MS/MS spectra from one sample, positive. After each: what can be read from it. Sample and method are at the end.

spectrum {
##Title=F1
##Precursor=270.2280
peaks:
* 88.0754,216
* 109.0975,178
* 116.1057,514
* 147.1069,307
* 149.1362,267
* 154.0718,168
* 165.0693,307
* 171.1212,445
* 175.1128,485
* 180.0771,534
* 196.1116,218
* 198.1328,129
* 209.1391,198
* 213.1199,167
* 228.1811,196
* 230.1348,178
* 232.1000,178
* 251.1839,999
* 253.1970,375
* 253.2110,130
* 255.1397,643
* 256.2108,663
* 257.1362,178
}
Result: Neutral losses: C3H6 to 228.1811. Retention 7.1 min.

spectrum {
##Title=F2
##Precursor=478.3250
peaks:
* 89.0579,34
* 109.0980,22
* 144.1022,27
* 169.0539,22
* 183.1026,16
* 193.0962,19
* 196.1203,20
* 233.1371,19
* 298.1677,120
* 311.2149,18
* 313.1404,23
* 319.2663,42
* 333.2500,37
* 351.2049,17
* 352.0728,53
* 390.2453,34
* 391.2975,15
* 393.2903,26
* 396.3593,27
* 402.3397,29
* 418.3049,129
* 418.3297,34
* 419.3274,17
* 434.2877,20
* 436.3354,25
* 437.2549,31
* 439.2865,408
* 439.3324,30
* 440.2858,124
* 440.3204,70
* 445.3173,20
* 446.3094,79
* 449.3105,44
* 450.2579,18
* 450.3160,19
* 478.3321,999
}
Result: Neutral losses: C2H4O2 to 418.3049. By mass alone: 144.1022 C7H14NO2+. Retention 7.1 min.

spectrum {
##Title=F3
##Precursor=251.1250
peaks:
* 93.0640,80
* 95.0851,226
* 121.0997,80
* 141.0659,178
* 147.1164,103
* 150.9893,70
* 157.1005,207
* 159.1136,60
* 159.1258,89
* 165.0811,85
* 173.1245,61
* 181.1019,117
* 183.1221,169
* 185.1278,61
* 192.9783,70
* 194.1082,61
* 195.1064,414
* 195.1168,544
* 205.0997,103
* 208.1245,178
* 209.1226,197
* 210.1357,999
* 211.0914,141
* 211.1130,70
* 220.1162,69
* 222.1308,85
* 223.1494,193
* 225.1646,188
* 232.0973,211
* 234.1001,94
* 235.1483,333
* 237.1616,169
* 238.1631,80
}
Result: By mass alone: 159.1136 C7H15N2O2+, 95.0851 C7H11+. Retention 7.1 min.

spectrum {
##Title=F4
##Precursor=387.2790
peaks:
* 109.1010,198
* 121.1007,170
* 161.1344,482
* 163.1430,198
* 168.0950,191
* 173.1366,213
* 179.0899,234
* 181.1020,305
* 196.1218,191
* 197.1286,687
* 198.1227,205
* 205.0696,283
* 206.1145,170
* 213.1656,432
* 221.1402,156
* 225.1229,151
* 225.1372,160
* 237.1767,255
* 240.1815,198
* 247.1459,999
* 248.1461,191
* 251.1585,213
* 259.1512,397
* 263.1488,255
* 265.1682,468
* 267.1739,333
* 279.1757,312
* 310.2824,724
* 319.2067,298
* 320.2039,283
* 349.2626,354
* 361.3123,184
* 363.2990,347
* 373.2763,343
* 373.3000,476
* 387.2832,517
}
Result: By mass alone: 121.1007 C9H13+, 109.1010 C8H13+. Retention 7.1 min.

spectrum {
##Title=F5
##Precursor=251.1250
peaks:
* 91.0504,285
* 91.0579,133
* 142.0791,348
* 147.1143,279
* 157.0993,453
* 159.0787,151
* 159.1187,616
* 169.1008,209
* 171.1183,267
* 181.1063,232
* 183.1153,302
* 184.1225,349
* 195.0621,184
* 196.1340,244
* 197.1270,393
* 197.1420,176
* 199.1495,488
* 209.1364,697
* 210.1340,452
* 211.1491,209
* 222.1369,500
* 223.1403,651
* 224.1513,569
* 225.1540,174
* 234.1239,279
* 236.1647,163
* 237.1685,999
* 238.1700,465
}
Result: Neutral losses: C4H8 to 195.0621. Retention 7.1 min.

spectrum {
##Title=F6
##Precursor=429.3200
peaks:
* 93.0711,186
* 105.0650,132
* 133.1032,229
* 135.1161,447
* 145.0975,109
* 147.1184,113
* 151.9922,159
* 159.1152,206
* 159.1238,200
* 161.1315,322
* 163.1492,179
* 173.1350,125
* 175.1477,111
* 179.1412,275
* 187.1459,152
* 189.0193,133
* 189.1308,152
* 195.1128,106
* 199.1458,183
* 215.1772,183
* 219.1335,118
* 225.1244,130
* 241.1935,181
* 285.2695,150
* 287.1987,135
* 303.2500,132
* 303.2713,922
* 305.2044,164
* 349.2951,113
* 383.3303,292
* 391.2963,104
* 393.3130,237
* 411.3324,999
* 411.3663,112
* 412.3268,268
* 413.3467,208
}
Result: By mass alone: 163.1492 C12H19+, 159.1238 C6H15N4O+, 145.0975 C6H13N2O2+. Retention 7.2 min.

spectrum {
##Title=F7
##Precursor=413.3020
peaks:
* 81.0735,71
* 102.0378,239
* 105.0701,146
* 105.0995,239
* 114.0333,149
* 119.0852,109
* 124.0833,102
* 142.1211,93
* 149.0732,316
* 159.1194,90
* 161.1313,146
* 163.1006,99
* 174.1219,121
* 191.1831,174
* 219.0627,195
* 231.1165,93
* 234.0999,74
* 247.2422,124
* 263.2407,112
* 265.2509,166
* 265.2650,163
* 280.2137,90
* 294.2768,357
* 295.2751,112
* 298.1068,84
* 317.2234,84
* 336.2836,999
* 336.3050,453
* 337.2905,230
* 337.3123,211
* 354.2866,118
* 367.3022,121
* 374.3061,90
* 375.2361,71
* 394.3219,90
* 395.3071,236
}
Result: By mass alone: 119.0852 C9H11+, 105.0701 C8H9+. Retention 7.2 min.

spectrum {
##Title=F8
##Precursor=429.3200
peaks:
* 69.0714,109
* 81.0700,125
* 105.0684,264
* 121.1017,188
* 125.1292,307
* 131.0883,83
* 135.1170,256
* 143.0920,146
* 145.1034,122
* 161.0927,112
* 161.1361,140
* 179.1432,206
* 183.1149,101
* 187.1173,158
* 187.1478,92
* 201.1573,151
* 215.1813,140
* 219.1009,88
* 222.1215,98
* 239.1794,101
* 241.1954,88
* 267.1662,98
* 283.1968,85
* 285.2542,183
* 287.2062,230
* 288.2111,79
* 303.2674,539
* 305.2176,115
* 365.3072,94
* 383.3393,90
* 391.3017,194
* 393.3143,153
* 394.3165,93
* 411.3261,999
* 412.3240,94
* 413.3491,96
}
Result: By mass alone: 161.0927 C6H13N2O3+, 135.1170 C10H15+, 121.1017 C9H13+, 81.0700 C6H9+. Retention 7.2 min.

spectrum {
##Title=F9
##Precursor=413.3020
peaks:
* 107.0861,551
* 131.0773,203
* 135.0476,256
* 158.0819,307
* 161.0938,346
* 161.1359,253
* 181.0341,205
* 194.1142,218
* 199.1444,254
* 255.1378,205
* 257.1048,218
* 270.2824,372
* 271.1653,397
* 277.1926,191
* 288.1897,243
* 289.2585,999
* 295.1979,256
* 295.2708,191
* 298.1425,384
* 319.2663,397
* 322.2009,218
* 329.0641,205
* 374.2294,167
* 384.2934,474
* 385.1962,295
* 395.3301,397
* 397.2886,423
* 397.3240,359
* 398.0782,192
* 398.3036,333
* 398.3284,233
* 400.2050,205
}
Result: By mass alone: 158.0819 C7H12NO3+, 107.0861 C8H11+. Retention 7.2 min.

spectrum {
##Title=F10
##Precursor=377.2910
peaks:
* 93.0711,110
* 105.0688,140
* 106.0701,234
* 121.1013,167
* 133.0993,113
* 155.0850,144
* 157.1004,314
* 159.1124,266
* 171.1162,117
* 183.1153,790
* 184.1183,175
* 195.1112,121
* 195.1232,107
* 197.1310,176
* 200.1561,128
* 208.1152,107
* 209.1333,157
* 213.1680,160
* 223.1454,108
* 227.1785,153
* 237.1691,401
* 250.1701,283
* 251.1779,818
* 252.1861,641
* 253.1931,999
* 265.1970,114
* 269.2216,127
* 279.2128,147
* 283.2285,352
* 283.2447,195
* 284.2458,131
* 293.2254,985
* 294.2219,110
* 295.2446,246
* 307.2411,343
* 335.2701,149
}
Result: By mass alone: 121.1013 C9H13+. Retention 7.2 min.

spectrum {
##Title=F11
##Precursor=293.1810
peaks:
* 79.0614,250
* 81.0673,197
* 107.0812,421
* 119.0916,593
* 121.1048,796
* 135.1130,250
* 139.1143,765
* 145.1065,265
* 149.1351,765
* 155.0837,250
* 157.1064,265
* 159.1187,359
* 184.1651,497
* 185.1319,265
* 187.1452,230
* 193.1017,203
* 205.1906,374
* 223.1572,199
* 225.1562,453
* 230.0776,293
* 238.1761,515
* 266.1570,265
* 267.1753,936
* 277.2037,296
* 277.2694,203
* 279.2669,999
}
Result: By mass alone: 135.1130 C5H15N2O2+, 107.0812 C3H11N2O2+. Retention 7.2 min.

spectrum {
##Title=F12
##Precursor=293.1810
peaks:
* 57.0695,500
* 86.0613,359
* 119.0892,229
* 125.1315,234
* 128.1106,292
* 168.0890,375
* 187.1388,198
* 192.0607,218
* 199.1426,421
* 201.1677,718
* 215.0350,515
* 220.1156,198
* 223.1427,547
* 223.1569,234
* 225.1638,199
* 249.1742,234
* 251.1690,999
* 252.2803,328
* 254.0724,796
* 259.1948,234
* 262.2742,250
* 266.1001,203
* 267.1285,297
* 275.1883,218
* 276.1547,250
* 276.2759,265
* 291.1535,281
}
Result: Neutral losses: NH3 to 276.1547. By mass alone: 57.0695 C4H9+. Retention 7.2 min.

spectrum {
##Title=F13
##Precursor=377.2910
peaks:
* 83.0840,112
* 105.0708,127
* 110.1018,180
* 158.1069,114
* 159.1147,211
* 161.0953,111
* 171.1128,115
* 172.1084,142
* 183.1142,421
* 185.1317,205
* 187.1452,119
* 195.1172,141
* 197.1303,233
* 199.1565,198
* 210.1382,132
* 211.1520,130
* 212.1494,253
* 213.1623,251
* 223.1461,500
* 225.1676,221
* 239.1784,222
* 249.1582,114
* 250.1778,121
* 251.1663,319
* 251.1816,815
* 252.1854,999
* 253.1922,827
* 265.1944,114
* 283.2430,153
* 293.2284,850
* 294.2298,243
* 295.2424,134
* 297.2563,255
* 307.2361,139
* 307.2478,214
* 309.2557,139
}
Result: By mass alone: 172.1084 C7H14N3O2+, 105.0708 C8H9+. Retention 7.3 min.

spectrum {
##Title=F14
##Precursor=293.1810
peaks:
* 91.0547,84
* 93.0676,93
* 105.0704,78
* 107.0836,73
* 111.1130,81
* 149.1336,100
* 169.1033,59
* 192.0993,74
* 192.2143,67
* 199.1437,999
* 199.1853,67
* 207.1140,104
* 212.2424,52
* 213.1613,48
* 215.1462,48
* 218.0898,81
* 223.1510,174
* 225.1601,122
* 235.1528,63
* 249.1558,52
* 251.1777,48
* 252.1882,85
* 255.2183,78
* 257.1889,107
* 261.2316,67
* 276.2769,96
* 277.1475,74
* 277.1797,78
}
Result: By mass alone: 91.0547 C7H7+. Retention 7.3 min.

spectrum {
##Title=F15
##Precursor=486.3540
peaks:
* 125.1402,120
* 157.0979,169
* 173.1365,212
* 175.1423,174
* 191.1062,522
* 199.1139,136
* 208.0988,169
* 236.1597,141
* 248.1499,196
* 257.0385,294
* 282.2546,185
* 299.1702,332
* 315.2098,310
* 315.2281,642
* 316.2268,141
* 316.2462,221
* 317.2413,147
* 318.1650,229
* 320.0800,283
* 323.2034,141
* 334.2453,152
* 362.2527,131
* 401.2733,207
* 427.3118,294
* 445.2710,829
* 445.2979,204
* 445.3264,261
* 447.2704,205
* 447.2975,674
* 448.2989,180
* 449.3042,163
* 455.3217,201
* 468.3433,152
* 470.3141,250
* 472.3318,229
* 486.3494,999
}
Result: Neutral losses: H2O to 468.3433. By mass alone: 157.0979 C7H13N2O2+. Retention 7.3 min.

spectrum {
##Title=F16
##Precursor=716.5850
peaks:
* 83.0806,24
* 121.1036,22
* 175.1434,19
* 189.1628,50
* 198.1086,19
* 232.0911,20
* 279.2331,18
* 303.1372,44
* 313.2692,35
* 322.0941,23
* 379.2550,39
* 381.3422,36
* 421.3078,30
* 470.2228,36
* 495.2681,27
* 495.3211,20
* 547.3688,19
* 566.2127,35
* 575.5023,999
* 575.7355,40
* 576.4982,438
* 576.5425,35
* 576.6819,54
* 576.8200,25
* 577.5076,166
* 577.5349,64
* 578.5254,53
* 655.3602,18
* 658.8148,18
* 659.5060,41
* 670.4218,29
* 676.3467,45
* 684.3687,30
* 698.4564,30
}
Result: Best ion formula, uncertain: C44H78NO6+. A better scan would help confirm this. Retention 7.3 min.
Annotated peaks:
m/z 303.1372 C21H19O2+
m/z 575.5023 C37H67O4+
m/z 576.4982 C36H66NO4+
m/z 577.5076 C36H67NO4+•
m/z 577.5349 C41H69O+

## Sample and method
Sample origin: Lecanicillium psalliotae
Acquired on: Xevo TQ MS
Medium: brown rice
Strain: H35
Study: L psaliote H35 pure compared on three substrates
Keywords: Hyperparasite fungi
Accession: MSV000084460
